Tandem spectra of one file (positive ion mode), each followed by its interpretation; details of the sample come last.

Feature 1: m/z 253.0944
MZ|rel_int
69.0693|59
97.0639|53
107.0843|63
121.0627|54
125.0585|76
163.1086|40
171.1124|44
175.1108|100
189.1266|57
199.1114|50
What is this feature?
By mass alone: 171.1124 C8H15N2O2+, 69.0693 C5H9+.

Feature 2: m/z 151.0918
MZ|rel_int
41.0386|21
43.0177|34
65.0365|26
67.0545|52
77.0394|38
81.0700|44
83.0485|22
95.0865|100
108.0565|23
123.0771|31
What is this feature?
No annotation.

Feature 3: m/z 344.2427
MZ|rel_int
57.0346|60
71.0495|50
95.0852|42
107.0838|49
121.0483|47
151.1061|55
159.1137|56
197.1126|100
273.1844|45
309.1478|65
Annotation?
By mass alone: 95.0852 C7H11+, 71.0495 C4H7O+.

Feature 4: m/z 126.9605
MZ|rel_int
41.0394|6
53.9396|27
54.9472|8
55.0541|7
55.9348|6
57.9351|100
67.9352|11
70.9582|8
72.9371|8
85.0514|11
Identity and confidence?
Likely inorganic or metal-containing ion.

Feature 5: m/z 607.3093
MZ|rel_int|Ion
301.1550|24|
315.1271|9|C11H23O10+
387.2403|7|
431.2754|100|C24H40NaO5+
432.1664|9|
432.2769|18|
481.5612|7|
484.2445|39|C28H36O7+•
560.3508|7|
607.3114|50|C30H48NaO11+ precursor
Identity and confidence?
Ion formula probably C30H48NaO11+.
Candidates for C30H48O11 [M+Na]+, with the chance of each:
  choloyl-24-O-(beta-glucuronate), CC(CCC(=O)OC1OC(C(=O)O)C(O)C(O)C1O)C1CCC2C3C(O)CC4CC(O)CCC4(C)C3CC(O)C12C, p=8%
  hyocholate 6-O-(beta-glucuronate), CC(CCC(=O)O)C1CCC2C3C(O)C(OC4OC(C(=O)O)C(O)C(O)C4O)C4CC(O)CCC4(C)C3CCC12C, p=4%
  not listed, p=88%

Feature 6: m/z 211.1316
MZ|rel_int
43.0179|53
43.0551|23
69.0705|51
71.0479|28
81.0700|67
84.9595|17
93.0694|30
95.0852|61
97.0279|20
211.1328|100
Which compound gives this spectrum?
By mass alone: 97.0279 C5H5O2+, 95.0852 C7H11+, 93.0694 C7H9+, 81.0700 C6H9+, 43.0179 C2H3O+.

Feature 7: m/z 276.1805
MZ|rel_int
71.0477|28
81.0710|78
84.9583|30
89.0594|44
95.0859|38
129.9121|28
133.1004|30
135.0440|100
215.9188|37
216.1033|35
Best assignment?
Ion formula probably C13H26NO5+.

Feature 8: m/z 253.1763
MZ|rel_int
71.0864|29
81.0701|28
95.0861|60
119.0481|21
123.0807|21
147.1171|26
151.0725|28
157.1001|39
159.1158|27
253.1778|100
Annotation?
Unassigned.

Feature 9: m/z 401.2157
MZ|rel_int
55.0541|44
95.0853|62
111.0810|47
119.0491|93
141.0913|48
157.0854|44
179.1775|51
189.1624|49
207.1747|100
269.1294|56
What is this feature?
By mass alone: 157.0854 C8H13O3+, 141.0913 C8H13O2+, 95.0853 C7H11+, 55.0541 C4H7+.

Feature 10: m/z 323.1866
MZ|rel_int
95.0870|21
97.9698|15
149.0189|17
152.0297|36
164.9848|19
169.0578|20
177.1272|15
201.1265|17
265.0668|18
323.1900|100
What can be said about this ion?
Unassigned.

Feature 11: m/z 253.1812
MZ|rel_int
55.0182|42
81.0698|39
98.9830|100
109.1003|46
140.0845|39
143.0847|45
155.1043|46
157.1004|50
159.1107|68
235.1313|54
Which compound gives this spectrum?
By mass alone: 81.0698 C6H9+, 55.0182 C3H3O+.

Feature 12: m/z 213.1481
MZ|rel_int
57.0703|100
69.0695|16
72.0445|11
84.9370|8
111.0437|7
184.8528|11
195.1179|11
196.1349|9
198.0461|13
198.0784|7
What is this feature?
By mass alone: 111.0437 C6H7O2+, 69.0695 C5H9+.

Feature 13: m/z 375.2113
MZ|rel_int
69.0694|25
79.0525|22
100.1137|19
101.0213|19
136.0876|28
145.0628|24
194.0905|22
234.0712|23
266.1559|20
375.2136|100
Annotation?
By mass alone: 69.0694 C5H9+.

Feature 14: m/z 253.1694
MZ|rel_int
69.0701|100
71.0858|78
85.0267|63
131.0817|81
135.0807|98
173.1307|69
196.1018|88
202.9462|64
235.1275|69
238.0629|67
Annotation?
By mass alone: 71.0858 C5H11+, 69.0701 C5H9+.

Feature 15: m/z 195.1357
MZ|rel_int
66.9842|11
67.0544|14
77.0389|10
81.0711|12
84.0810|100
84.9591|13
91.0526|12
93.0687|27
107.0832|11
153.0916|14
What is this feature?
Not annotated.

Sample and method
Species: Homo sapiens
Acquired on: 6545 Q-TOF LC/MS
Data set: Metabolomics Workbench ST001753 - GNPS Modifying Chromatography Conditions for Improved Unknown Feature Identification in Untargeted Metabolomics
